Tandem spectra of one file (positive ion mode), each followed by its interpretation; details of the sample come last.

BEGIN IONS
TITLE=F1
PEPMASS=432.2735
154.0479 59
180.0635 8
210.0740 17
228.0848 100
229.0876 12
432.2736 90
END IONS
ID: Ranked ion formulas (unconfirmed): C22H42NO5S+, score 0.25. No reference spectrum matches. tR 368 s.

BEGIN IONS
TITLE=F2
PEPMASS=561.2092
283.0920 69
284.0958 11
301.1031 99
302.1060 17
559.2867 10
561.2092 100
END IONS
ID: C30H34NaO9+; most likely C30H34O9 as [M+Na]+. No structure assigned. tR 375 s.
Possible structures for C30H34O9 [M+Na]+ (probability): COc1ccc2c(c1CC(O)C(C)(C)O)OC1(C=C2)OC(Cc2c(OC)ccc3ccc(=O)oc23)C(C)(C)O1, p=0.22; COc1ccc2ccc(=O)oc2c1CC(OC(Cc1c(OC)ccc2ccc(=O)oc12)C(C)(C)O)C(C)(C)O (in silico), p=0.07; C=C(C(=O)OC1CC(=O)C(C2OC(=O)C(=C)C2CCC(C)=O)=C1C)C(C=C1C(=O)C=CC1(C)O)CCC(C)=O, p=0.06; other, p=0.65

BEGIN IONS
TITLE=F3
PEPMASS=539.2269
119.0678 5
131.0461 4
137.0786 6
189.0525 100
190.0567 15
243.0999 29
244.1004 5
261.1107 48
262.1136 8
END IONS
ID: Ion formula probably C30H35O9+. tR 375 s.
Possible structures for C30H34O9 [M+H]+ (probability): COc1ccc2ccc(=O)oc2c1CC(OC(Cc1c(OC)ccc2ccc(=O)oc12)C(C)(C)O)C(C)(C)O (in silico), p=0.11; COc1ccc2c(c1CC(O)C(C)(C)O)OC1(C=C2)OC(Cc2c(OC)ccc3ccc(=O)oc23)C(C)(C)O1, p=0.06; other, p=0.83
Peak assignments: 261.1107: C15H17O4+; 243.0999: C15H15O3+; 189.0525: C11H9O3+; 137.0786: C5H13O4+; 131.0461: C9H7O+; 119.0678: C5H11O3+

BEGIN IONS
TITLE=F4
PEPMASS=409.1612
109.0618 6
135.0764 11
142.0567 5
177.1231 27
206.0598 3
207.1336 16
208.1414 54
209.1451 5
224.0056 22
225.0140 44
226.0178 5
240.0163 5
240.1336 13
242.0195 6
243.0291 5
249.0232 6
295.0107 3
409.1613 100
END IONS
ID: Composition C22H26NaO6+; not identified further. tR 378 s.
Peak assignments: 409.1613: precursor; 177.1231: C10H18NaO+; 135.0764: C7H12NaO+

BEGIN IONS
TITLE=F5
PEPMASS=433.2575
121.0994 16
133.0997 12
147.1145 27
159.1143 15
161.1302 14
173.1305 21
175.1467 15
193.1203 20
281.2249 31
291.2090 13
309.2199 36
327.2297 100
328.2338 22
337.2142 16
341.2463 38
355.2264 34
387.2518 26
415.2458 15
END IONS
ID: C25H37O6+; most likely C25H36O6 as [M+H]+. No structure assigned. tR 411 s.
Peak assignments: 415.2458: C25H35O5+; 387.2518: C24H35O4+; 355.2264: C23H31O3+; 341.2463: C23H33O2+; 337.2142: C23H29O2+; 327.2297: C22H31O2+; 291.2090: C22H27+; 281.2249: C21H29+; 193.1203: C12H17O2+; 175.1467: C13H19+; 173.1305: C13H17+; 161.1302: C12H17+; 159.1143: C12H15+; 147.1145: C11H15+; 133.0997: C10H13+; 121.0994: C9H13+

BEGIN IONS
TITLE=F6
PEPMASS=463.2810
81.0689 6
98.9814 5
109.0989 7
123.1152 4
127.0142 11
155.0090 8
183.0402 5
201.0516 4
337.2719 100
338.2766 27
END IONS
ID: Tentatively CCCCCC=CCC=CCCCCCCCC(=O)OCC(O)COP(=O)(O)OCC or a related isomer (C23H43O7P, [M+H]+). tR 445 s.
Possible structures for C23H43O7P [M+H]+ (probability): CCCCCC=CCC=CCCCCCCCC(=O)OCC(O)COP(=O)(O)OCC, p=0.41; CCCCCC=CCC=CCCCCCCCC(=O)OC(CO)COP(=O)(O)OCC (in silico), p=0.05; other, p=0.54
Peak assignments: 337.2719: C21H37O3+; 155.0090: C3H8O5P+; 127.0142: C2H8O4P+; 123.1152: C9H15+; 109.0989: C8H13+; 98.9814: H4O4P+; 81.0689: C6H9+

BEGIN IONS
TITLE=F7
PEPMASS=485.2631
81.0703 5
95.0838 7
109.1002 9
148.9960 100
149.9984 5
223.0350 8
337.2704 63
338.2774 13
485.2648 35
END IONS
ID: Tentatively CCCCCC=CCC=CCCCCCCCC(=O)OCC(O)COP(=O)(O)OCC or a related isomer (C23H43O7P, [M+Na]+). tR 446 s.
Possible structures for C23H43O7P [M+Na]+ (probability): CCCCCC=CCC=CCCCCCCCC(=O)OCC(O)COP(=O)(O)OCC, p=0.35; CCCCCC=CCC=CCCCCCCCC(=O)OCC(O)COP(=O)(OC)OC (in silico), p=0.07; other, p=0.58
Peak assignments: 148.9960: C2H7NaO4P+; 109.1002: C8H13+; 81.0703: C6H9+

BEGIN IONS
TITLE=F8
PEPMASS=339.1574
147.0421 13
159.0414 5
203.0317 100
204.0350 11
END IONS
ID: Likely Bergamottin, CC(C)=CCCC(C)=CCOc1c2ccoc2cc2oc(=O)ccc12 (C21H22O4, [M+H]+). tR 479 s.
Possible structures for C21H22O4 [M+H]+ (probability): Bergamottin, CC(C)=CCCC(C)=CCOc1c2ccoc2cc2oc(=O)ccc12, p=0.72; other, p=0.28
Peak assignments: 203.0317: C11H7O4+; 159.0414: C10H7O2+; 147.0421: C9H7O2+

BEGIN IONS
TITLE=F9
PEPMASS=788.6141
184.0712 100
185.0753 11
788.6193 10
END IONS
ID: C44H87NO8P+; most likely C44H86NO8P as [M+H]+. No structure assigned. Class: Glycerophospholipids. tR 528 s.
Peak assignments: 184.0712: C5H15NO4P+

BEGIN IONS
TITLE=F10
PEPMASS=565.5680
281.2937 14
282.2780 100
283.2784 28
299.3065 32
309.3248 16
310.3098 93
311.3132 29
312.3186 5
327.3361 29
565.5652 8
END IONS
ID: Tentatively N-[2-(hexadecanoylamino)ethyl]octadecanamide, CCCCCCCCCCCCCCCCCC(=O)NCCNC(=O)CCCCCCCCCCCCCCC or a related isomer (C36H72N2O2, [M+H]+). tR 553 s.
Possible structures for C36H72N2O2 [M+H]+ (probability): N-[2-(hexadecanoylamino)ethyl]octadecanamide, CCCCCCCCCCCCCCCCCC(=O)NCCNC(=O)CCCCCCCCCCCCCCC, p=0.43; other, p=0.57
Peak assignments: 565.5652: precursor; 327.3361: C20H43N2O+; 310.3098: C20H40NO+; 309.3248: C20H41N2+; 282.2780: C18H36NO+; 281.2937: C18H37N2+

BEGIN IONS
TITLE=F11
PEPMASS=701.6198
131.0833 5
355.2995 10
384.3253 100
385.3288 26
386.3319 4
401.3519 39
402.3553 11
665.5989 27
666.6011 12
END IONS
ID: Ion formula probably C44H81N2O4+. tR 574 s.
Possible structures for C44H80N2O4 [M+H]+ (probability): CCCCCCC(O)CCCCCCCCCCC(=O)NCc1cccc(CNC(=O)CCCCCCCCCCC(O)CCCCCC)c1, p=0.28; CCCCCCC(O)CCCCCCCCCCC(=O)NCc1ccc(CNC(=O)CCCCCCCCCCC(O)CCCCCC)cc1, p=0.17; CCCCCCCC(O)CCCCCCCCCC(=O)NCc1cccc(CNC(=O)CCCCCCCCCC(O)CCCCCCC)c1, p=0.03; other, p=0.52
Peak assignments: 401.3519: C26H45N2O+; 384.3253: C26H42NO+; 355.2995: C25H39O+; 131.0833: C10H11+

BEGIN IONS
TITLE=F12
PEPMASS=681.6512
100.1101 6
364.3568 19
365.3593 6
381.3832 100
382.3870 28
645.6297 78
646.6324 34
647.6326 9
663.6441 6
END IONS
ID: Tentatively CCCCCCC(O)CCCCCCCCCCC(=O)NCCCCCCNC(=O)CCCCCCCCCCC(O)CCCCCC or a related isomer (C42H84N2O4, [M+H]+). tR 578 s.
Possible structures for C42H84N2O4 [M+H]+ (probability): CCCCCCC(O)CCCCCCCCCCC(=O)NCCCCCCNC(=O)CCCCCCCCCCC(O)CCCCCC, p=0.51; CCCCCCCCC(O)CCCCCCCCC(=O)NCCCCCCNC(=O)CCCCCCCCC(O)CCCCCCCC, p=0.04; other, p=0.45
Peak assignments: 381.3832: C24H49N2O+; 364.3568: C24H46NO+; 100.1101: C6H14N+

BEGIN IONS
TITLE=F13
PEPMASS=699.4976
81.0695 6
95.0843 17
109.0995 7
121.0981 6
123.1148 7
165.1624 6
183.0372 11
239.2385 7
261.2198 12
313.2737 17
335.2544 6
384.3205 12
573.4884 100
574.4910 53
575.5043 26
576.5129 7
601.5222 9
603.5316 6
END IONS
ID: Composition C39H72O8P+; not identified further. tR 588 s.

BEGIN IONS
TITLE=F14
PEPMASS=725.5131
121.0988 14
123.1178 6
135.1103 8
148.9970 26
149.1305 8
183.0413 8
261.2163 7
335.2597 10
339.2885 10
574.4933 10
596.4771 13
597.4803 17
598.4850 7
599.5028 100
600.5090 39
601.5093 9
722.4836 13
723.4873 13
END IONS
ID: C41H74O8P+; most likely C41H73O8P as [M+H]+. No structure assigned. tR 593 s.
Possible structures for C41H73O8P [M+H]+ (probability): CCCCCC=CCC=CCCCCCCCC(=O)OCC(COP(=O)(O)OCC)OC(=O)CCCCCCCC=CCC=CCCCCC, p=0.30; CCC=CCC=CCC=CCCCCCCCCCC(=O)OC(COC(=O)CCCCCCCC=CCCCCCC)COP(=O)(O)OCC, p=0.09; other, p=0.61
Peak assignments: 339.2885: C21H39O3+; 261.2163: C18H29O+; 149.1305: C11H17+; 148.9970: C4H6O4P+; 121.0988: C9H13+

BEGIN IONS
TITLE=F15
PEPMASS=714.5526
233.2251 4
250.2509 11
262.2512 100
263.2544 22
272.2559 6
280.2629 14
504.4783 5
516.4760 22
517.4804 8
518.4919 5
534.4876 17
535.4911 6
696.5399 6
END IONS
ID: A weak lead: HexCer 34:2;O3, C40H75NO9, [M+H]+. tR 594 s.
Peak assignments: 696.5399: C40H74NO8+; 534.4876: C34H64NO3+; 518.4919: C34H64NO2+; 516.4760: C34H62NO2+; 280.2629: C18H34NO+; 272.2559: C16H34NO2+; 262.2512: C18H32N+; 250.2509: C17H32N+; 233.2251: C17H29+

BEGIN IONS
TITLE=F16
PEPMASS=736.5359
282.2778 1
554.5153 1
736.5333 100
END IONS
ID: A weak lead: HexCer 34:2;O3, C40H75NO9, [M+Na]+. This ion alone may not settle the call. tR 595 s.
Peak assignments: 736.5333: precursor; 554.5153: C36H69NNaO+; 282.2778: C18H36NO+

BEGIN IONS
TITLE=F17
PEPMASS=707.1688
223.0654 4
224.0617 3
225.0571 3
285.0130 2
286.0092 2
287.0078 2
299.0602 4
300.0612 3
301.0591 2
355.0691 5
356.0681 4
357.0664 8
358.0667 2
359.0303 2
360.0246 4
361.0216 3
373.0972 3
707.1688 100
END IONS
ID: Reads as siloxane background ion. This scan alone may not settle the call. tR 601 s.

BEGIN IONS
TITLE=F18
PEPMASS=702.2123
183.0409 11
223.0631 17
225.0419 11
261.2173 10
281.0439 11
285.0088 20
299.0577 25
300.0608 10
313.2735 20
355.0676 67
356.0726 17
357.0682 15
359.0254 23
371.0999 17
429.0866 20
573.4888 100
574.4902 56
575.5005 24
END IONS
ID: Reads as siloxane background ion. This scan alone may not settle the call. tR 601 s.

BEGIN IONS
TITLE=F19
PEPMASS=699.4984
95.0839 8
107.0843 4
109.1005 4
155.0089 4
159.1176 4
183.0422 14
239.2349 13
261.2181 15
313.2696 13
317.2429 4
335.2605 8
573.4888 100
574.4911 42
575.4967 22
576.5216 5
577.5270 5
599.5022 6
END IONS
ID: Composition C39H72O8P+; not identified further. Class: Glycerophospholipids. tR 620 s.
Peak assignments: 575.4967: C37H67O4+; 317.2429: C21H33O2+; 313.2696: C19H37O3+; 261.2181: C18H29O+; 239.2349: C16H31O+; 183.0422: C12H7O2+; 155.0089: C3H8O5P+; 109.1005: C8H13+; 107.0843: C8H11+; 95.0839: C7H11+

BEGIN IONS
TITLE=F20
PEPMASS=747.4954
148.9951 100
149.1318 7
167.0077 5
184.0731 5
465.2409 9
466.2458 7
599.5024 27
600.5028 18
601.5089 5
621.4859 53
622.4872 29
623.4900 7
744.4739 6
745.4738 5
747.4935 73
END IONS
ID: Tentatively CCCCCC=CCC=CCCCCCCCC(=O)OCC(COP(=O)(O)OCC)OC(=O)CCCCCCCC=CCC=CCCCCC or a related isomer (C41H73O8P, [M+Na]+). Class: Glycerophospholipids. tR 625 s.
Possible structures for C41H73O8P [M+Na]+ (probability): CCCCCC=CCC=CCCCCCCCC(=O)OCC(COP(=O)(O)OCC)OC(=O)CCCCCCCC=CCC=CCCCCC, p=0.51; CCCC=CCC=CCCCCCCCC(=O)OCC(COP(=O)(O)OCC)OC(=O)CCCCCCCCCC=CCC=CCCCCC, p=0.07; CCCCC=CCC=CCCCCCCCC(=O)OCC(COP(=O)(O)OCC)OC(=O)CCCCCCCC=CCC=CCCCCCC, p=0.03; other, p=0.39
Peak assignments: 747.4935: precursor; 149.1318: C11H17+; 148.9951: C2H7NaO4P+

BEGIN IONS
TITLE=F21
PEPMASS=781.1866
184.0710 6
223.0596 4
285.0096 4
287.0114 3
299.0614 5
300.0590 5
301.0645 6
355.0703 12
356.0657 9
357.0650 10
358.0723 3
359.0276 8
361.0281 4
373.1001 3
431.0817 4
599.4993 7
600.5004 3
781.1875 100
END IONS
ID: Reads as siloxane background ion. tR 629 s.

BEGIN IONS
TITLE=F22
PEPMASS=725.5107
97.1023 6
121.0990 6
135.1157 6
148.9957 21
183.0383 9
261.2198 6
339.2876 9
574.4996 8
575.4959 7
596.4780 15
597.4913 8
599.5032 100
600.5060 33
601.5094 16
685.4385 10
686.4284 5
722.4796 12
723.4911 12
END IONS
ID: Composition C41H74O8P+; not identified further. This scan alone may not settle the call. tR 641 s.

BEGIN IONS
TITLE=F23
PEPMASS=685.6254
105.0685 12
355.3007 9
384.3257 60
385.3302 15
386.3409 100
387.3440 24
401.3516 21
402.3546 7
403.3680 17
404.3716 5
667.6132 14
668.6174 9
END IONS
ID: Ion formula probably C44H81N2O3+. tR 665 s.
Possible structures for C44H80N2O3 [M+H]+ (probability): CCCCCCCCCCCCCCCCCC(=O)NCc1cccc(CNC(=O)CCCCCCCCCCC(O)CCCCCC)c1, p=0.26; other, p=0.74
Peak assignments: 667.6132: C44H79N2O2+; 403.3680: C26H47N2O+; 401.3516: C26H45N2O+; 386.3409: C26H44NO+; 384.3257: C26H42NO+; 105.0685: C8H9+

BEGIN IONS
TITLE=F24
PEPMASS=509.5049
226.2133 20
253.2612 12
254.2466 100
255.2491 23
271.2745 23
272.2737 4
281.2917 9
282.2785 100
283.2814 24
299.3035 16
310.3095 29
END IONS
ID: Tentatively N-[2-(tetradecanoylamino)ethyl]hexadecanamide, CCCCCCCCCCCCCCCC(=O)NCCNC(=O)CCCCCCCCCCCCC or a related isomer (C32H64N2O2, [M+H]+). tR 670 s.
Possible structures for C32H64N2O2 [M+H]+ (probability): N-[2-(tetradecanoylamino)ethyl]hexadecanamide, CCCCCCCCCCCCCCCC(=O)NCCNC(=O)CCCCCCCCCCCCC, p=0.50; other, p=0.50
Peak assignments: 310.3095: C20H40NO+; 299.3035: C18H39N2O+; 282.2785: C18H36NO+; 281.2917: C18H37N2+; 254.2466: C16H32NO+; 253.2612: C16H33N2+; 226.2133: C14H28NO+

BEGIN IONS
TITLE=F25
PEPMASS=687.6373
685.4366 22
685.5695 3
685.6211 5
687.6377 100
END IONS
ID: Composition C42H84N2NaO3+; not identified further. This ion alone may not settle the call. tR 680 s.

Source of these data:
Source given for the study: food metagenome
Mass spectrometer: maXis
Material: food and beverage
Extract: ethanol
Method: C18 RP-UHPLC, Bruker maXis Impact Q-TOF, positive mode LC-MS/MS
Study: Global Foodomics dataset 3500
MassIVE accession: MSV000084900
